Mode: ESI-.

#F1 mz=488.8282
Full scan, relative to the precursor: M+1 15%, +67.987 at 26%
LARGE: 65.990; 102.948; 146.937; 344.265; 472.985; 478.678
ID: Reads as inorganic or metal-containing ion. It comes off at 4.6 min. Collision energy 40.

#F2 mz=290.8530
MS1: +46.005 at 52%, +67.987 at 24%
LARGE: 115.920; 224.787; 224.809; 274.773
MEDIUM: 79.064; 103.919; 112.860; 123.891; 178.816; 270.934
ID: Reads as inorganic or metal-containing ion. It comes off at 4.6 min. Collision energy 40.

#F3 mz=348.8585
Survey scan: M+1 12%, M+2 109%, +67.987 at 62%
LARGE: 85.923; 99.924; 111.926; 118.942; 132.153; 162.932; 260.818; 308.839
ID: Reads as inorganic or metal-containing ion. It comes off at 4.6 min. Collision energy 40.

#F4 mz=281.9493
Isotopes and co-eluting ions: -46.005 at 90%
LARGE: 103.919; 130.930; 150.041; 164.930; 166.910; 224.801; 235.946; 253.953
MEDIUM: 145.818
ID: Reads as inorganic or metal-containing ion. It comes off at 4.6 min. Collision energy 40.

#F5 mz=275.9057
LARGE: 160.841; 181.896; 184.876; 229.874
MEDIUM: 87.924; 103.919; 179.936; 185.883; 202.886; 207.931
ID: Reads as inorganic or metal-containing ion. The spectrum may be mixed. It comes off at 4.6 min. Collision energy 40.

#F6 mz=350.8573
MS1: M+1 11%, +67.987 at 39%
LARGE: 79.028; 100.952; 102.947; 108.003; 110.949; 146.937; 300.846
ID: Reads as inorganic or metal-containing ion. It comes off at 4.6 min. Collision energy 40.

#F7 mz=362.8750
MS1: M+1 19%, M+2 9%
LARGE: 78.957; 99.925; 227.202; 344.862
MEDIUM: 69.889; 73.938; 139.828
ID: Reads as inorganic or metal-containing ion. It comes off at 4.6 min. Collision energy 40.

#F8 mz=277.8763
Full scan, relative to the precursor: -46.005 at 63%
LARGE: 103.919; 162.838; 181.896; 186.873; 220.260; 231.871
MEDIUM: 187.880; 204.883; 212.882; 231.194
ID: Reads as inorganic or metal-containing ion. It comes off at 4.7 min. Collision energy 40.

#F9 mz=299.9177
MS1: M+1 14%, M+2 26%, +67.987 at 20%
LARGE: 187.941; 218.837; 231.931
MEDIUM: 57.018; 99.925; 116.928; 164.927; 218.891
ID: Reads as inorganic or metal-containing ion. It comes off at 4.7 min. Collision energy 40.

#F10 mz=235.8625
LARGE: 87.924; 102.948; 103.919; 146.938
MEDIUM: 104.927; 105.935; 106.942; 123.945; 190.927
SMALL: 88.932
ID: Reads as inorganic or metal-containing ion. The spectrum may be mixed. It comes off at 4.7 min. Collision energy 40.

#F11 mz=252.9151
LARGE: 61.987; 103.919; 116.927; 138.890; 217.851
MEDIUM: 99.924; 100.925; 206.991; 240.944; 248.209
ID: Reads as inorganic or metal-containing ion. The spectrum may be mixed. It comes off at 4.7 min. Collision energy 40.

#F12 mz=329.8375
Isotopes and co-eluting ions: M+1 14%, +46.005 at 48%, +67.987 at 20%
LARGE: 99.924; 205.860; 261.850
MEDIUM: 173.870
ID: Reads as inorganic or metal-containing ion. It comes off at 4.7 min. Collision energy 40.

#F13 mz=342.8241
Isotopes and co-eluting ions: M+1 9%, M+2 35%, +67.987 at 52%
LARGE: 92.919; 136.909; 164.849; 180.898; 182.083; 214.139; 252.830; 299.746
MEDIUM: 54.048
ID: Reads as inorganic or metal-containing ion. It comes off at 4.7 min. Collision energy 40.

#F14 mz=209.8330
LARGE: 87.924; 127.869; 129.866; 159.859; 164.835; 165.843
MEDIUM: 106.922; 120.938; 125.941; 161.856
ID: Reads as inorganic or metal-containing ion. It comes off at 4.7 min. Collision energy 40.

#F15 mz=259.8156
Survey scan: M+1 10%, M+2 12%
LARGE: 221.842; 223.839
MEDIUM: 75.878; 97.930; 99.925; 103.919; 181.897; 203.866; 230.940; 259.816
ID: Reads as inorganic or metal-containing ion. It comes off at 4.7 min. Collision energy 40.

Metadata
Organism or sample type: Edwardsiella tarda
MS platform: Agilent 6470A
Material: Bacterial cells
Time: 5 h
Medium: M9 minimal medium
Treatment: exogenous L-arginine
Strain: ATCC 15947
Sample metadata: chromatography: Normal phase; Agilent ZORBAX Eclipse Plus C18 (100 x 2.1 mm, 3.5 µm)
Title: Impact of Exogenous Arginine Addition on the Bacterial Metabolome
